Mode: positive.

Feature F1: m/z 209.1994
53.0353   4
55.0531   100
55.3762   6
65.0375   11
Best ion formula, uncertain: C13H25N2+. Estimated probability 0.55. Retention time: 1.6 min.

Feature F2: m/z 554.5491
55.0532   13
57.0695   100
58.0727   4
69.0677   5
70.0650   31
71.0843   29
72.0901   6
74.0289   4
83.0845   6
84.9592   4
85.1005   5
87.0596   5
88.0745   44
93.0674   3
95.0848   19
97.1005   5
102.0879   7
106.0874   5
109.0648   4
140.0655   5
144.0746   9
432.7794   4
Best ion formula, uncertain: C35H72NO3+. Estimated probability 0.88. Retention time: 1.7 min.

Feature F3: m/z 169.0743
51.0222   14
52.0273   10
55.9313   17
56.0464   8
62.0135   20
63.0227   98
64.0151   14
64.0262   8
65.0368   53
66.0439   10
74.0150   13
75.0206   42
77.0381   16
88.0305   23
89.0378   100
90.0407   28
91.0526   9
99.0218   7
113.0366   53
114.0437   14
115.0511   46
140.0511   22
Tentatively Norharman, c1ccc2c(c1)[nH]c1cnccc12 (C11H8N2, [M+H]+). Estimated probability 0.53. Retention time: 1.1 min.
Possible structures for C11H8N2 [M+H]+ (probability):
- Norharman, c1ccc2c(c1)[nH]c1cnccc12 53%
- C1=Cc2c[nH]c3cccc(c23)C=N1 4%
- something else 43%

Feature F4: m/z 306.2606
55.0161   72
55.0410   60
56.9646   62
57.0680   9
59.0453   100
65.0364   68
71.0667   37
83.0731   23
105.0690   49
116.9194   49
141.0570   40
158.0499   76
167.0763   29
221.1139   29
Best ion formula, uncertain: C16H36NO4+. A better scan would help confirm this. Much of the strong signal is not assigned to this ion. Retention time: 1.5 min.

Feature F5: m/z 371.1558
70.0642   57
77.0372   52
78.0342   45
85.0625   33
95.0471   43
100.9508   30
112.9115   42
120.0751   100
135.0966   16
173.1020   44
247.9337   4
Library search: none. No confident formula. Low-mass fragments fit 78.0342 C5H4N+, 70.0642 C4H8N+. Retention time: 1.4 min.

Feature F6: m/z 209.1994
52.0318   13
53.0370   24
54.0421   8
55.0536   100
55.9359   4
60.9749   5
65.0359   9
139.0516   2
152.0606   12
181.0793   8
Best ion formula, uncertain: C13H25N2+. Estimated probability 0.68. Retention time: 1.6 min.

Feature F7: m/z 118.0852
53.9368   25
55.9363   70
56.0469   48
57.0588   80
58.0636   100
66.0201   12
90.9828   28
Composition C5H12NO2+; not identified further. A better scan would help confirm this. Much of the strong signal is not assigned to this ion. Retention time: 0.5 min.

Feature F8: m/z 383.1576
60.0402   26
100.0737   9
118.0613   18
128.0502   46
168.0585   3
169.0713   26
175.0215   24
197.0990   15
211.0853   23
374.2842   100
Best ion formula, uncertain: C16H24N5O4S+. The selected precursor is its M+1 isotope peak. Estimated probability 0.62. Retention time: 1.5 min.

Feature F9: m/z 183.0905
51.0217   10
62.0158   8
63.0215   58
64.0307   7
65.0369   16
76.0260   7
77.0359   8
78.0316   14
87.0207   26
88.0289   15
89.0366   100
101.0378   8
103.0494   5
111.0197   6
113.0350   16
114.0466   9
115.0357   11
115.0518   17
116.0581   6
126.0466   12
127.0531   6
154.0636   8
Composition C12H11N2+; not identified further. Much of the strong signal is not assigned to this ion. Retention time: 1.2 min.

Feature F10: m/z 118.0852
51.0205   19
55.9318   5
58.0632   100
Composition C5H12NO2+; not identified further. A better scan would help confirm this. Much of the strong signal is not assigned to this ion. Retention time: 0.7 min.

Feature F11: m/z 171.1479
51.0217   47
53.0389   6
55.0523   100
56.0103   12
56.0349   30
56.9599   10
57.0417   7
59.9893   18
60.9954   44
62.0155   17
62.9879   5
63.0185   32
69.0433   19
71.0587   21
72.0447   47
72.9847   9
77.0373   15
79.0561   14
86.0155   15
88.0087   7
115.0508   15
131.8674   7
Best ion formula, uncertain: C9H19N2O+. A better scan would help confirm this. Much of the strong signal is not assigned to this ion. Retention time: 1.6 min.

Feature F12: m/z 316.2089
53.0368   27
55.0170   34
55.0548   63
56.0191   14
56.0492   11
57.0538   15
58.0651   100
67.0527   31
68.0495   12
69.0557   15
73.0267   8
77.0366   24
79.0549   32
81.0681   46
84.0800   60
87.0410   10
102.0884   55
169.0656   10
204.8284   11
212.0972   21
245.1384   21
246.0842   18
Likely formula C16H29NO5 ([M+H]+, ion C16H30NO5+). Estimated probability 0.78. Retention time: 1.0 min.

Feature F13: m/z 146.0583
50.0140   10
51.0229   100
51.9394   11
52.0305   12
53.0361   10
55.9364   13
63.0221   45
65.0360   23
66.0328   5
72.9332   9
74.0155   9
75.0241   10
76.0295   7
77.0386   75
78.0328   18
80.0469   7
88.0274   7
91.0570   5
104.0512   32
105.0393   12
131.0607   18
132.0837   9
Composition C9H8NO+; not identified further. A better scan would help confirm this. Estimated probability 0.92. Retention time: 1.0 min.

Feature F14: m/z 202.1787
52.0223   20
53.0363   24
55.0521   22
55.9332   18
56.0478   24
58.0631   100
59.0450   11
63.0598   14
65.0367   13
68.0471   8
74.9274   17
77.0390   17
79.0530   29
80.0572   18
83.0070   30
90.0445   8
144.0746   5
Best ion formula, uncertain: C11H24NO2+. Much of the strong signal is not assigned to this ion. Retention time: 0.4 min.

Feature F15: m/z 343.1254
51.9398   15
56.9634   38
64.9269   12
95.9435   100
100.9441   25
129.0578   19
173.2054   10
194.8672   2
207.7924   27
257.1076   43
Best ion formula, uncertain: C16H20N2NaO5+. Another ion of the same compound would help confirm this. Much of the strong signal is not assigned to this ion. Retention time: 1.1 min.

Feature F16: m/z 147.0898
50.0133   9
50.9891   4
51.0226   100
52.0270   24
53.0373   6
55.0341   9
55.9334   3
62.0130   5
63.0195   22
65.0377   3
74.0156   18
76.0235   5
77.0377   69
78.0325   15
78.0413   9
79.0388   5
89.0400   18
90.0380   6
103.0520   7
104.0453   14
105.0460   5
Likely formula C9H10N2 ([M+H]+, ion C9H11N2+). A better scan would help confirm this. Estimated probability 0.72. Retention time: 1.0 min.
Possible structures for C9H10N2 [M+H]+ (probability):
- Dimethylbenzimidazole, Cc1cc2nc[nH]c2cc1C 43%
- 1,3-Dimethylpyrrolo[1,2-a]pyrazine, Cc1cn2cccc2c(C)n1 5%
- 3,4-Dimethylpyrrolo[1,2-a]pyrazine, Cc1ncc2cccn2c1C 4%
- something else 48%

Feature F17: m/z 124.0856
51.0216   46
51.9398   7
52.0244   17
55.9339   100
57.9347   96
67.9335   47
Likely inorganic or metal-containing ion. Estimated probability 0.80. Retention time: 1.4 min.

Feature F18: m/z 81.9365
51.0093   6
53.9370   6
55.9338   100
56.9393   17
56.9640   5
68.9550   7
Likely inorganic or metal-containing ion. Estimated probability 0.80. Retention time: 0.7 min.

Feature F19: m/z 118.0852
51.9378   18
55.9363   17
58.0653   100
Composition C5H12NO2+; not identified further. Class: Carboxylic acids and derivatives. Estimated probability 0.97. Retention time: 1.0 min.

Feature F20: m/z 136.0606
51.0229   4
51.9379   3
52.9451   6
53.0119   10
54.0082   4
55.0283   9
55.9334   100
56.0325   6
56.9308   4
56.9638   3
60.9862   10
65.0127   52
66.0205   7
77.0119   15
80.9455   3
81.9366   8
Best ion formula, uncertain: C5H6N5+. Much of the strong signal is not assigned to this ion. Retention time: 0.5 min.

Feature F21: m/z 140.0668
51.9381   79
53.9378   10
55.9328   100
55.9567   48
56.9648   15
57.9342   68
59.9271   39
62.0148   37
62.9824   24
Composition C5H11NNaO2+; not identified further. Another ion of the same compound would help confirm this. Much of the strong signal is not assigned to this ion. Retention time: 0.1 min.

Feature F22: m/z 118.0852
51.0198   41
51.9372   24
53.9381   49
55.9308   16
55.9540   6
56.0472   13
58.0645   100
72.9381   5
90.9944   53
Composition C5H12NO2+; not identified further. A better scan would help confirm this. Much of the strong signal is not assigned to this ion. Retention time: 1.0 min.

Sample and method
Organism or sample type: Antarctic bacteria
Instrument: Agilent QTOF
Preparation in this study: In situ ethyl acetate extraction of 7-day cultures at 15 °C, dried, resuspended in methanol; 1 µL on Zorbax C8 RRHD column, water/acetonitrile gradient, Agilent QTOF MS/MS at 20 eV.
Sample metadata: medium: ISP4
Title: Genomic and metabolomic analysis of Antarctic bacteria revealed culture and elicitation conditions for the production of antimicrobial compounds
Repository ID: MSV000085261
